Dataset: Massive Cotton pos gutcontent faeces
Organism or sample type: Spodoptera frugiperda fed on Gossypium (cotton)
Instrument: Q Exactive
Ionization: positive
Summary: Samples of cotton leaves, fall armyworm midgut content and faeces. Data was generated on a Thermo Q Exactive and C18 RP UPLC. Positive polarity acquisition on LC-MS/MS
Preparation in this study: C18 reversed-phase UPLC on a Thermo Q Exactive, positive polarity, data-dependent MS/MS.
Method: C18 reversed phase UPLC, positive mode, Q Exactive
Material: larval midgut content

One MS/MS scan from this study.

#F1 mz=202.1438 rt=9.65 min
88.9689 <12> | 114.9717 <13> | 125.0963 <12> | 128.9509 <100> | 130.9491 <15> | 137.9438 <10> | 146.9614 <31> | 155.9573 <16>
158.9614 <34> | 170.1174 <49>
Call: Ion formula C10H20NO3+; adduct and structure open. Some main peaks are unassigned, so the spectrum may be mixed.
